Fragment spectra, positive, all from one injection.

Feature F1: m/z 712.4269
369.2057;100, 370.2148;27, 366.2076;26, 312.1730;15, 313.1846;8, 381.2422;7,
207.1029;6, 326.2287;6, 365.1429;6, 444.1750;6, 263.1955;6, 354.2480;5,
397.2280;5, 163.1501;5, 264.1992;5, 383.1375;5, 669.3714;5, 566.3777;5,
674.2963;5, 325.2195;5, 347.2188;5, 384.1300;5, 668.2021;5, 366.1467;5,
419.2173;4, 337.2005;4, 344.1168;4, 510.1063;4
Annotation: Best ion formula, uncertain: C37H62NO12+. Estimated probability 0.54. Eluted at 6.5 min.
Peaks: m/z 384.1300 C17H22NO9+; m/z 381.2422 C25H33O3+; m/z 370.2148 C26H28NO+; m/z 369.2057 C23H29O4+; m/z 366.2076 C23H28NO3+; m/z 366.1467 C25H20NO2+; m/z 365.1429 C15H25O10+; m/z 354.2480 C16H36NO7+; m/z 344.1168 C11H22NO11+; m/z 337.2005 C19H29O5+; m/z 325.2195 C15H33O7+; m/z 313.1846 C13H29O8+; m/z 312.1730 C23H22N+; m/z 207.1029 C12H15O3+

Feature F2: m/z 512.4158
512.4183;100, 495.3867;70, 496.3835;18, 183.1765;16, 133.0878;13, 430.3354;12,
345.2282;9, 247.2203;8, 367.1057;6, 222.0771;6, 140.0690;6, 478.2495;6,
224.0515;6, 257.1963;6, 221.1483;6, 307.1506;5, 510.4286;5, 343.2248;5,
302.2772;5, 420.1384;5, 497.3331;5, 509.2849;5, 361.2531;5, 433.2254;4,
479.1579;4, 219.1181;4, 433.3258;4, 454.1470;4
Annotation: Mass differences fit NH3 to 495.3867. No confident formula. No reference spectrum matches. Eluted at 6.6 min.

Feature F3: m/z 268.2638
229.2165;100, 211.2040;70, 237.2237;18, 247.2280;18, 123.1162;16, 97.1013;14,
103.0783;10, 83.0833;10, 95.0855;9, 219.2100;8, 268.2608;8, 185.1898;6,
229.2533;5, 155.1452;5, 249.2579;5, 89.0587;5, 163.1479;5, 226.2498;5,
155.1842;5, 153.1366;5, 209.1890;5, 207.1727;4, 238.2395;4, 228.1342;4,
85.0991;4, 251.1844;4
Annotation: Best ion formula, uncertain: C17H34NO+. Some main peaks are unassigned, so the spectrum may be mixed. Eluted at 6.9 min.

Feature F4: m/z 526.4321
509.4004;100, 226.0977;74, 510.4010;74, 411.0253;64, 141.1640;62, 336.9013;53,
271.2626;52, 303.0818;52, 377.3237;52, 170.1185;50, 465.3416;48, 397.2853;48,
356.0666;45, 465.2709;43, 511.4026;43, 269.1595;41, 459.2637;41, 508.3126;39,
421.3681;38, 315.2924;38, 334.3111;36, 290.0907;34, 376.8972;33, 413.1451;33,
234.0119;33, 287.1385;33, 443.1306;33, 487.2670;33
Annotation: Fragments with one fitting formula: 170.1185 C9H16NO2+, 141.1640 C10H21+. No confident formula. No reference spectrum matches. Eluted at 7.0 min.

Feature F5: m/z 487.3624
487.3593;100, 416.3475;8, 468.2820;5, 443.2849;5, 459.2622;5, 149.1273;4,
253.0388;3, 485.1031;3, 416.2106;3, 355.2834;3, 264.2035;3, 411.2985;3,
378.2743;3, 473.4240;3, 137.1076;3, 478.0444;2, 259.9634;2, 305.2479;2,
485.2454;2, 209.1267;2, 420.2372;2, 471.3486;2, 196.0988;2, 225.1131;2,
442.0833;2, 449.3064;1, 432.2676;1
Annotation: Fragments with one fitting formula: 149.1273 C6H17N2O2+, 137.1076 C8H13N2+. No confident formula. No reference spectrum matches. Eluted at 7.0 min.

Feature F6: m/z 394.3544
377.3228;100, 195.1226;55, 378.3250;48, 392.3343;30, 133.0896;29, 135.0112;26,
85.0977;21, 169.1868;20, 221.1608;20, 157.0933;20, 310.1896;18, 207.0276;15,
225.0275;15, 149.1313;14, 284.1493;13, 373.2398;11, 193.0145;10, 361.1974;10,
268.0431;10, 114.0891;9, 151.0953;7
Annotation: Best ion formula, uncertain: C21H48NO5+. This spectrum alone may not be enough to confirm it. Eluted at 7.0 min.

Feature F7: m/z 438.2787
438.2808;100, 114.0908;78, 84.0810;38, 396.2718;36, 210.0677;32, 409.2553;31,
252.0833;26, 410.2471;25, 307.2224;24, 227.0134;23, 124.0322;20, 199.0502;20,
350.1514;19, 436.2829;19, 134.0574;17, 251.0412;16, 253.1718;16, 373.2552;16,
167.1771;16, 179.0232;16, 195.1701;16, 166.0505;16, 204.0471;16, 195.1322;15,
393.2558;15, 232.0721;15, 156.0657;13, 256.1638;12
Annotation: Mass differences fit C2H4 to 410.2471, CH3NO to 393.2558. Fragments with one fitting formula: 84.0810 C5H10N+. No confident formula. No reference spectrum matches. Eluted at 7.2 min.

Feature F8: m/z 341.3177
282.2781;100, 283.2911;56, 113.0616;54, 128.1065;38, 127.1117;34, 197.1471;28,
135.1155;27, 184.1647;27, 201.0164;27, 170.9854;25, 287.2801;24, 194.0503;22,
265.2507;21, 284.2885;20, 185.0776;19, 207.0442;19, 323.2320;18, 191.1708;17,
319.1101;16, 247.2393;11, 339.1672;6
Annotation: The ion is C20H41N2O2+. This scan alone may not settle the call. Eluted at 7.2 min.

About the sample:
Organism or sample type: Homo sapiens
Mass spectrometer: maXis
Study design: Saliva from children with severe dental caries and caries-free children was profiled by untargeted LC-MS/MS to check whether small-molecule profiles differ with oral health status. The results were compared with biosynthetic gene clusters predicted from oral metagenomes.
Run details: extract: methanol-water (4:1); dentition stage: Mixed; method: C18 reverse phase, ESI positive, maXis; clinical group: healthy, caries free; material: saliva
Dataset: Children Saliva
